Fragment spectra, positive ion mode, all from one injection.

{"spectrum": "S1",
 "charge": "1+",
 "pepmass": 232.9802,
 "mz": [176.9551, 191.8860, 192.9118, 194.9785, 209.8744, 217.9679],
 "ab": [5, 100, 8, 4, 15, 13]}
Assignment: Reads as inorganic or metal-containing ion. Estimated probability 0.80. Retention 795 s. Energy setting: 35.

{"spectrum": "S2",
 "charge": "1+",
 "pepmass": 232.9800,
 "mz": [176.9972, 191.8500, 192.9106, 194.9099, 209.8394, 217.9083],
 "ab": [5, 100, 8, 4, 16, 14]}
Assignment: Reads as inorganic or metal-containing ion. This scan alone may not settle the call. Estimated probability 0.78. Retention 797 s. Energy setting: 35.

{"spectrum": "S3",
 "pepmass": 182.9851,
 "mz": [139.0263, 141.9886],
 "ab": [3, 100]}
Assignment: Reads as inorganic or metal-containing ion. This scan alone may not settle the call. Estimated probability 0.78. Retention 798 s. Energy setting: 35.

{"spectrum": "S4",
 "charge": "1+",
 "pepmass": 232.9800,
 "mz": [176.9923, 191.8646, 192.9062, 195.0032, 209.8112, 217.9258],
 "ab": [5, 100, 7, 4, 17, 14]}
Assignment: Reads as inorganic or metal-containing ion. Estimated probability 0.80. Retention 800 s. Energy setting: 35.

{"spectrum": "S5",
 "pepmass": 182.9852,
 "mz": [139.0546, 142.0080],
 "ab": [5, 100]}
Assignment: Reads as inorganic or metal-containing ion. This scan alone may not settle the call. Estimated probability 0.78. Retention 800 s. Energy setting: 35.

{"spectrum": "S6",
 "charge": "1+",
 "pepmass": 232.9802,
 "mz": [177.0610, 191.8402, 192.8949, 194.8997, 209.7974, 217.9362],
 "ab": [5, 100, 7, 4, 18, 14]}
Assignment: Reads as inorganic or metal-containing ion. This scan alone may not settle the call. Estimated probability 0.78. Retention 802 s. Energy setting: 35.

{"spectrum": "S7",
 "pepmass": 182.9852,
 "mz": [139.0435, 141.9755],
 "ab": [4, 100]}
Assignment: Reads as inorganic or metal-containing ion. Estimated probability 0.80. Retention 803 s. Energy setting: 35.

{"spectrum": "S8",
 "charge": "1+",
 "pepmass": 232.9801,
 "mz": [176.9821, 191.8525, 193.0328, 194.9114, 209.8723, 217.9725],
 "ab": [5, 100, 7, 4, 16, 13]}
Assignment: Reads as inorganic or metal-containing ion. Estimated probability 0.80. Retention 805 s. Energy setting: 35.

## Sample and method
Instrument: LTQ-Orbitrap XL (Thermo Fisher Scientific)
This injection: blank injection
Study: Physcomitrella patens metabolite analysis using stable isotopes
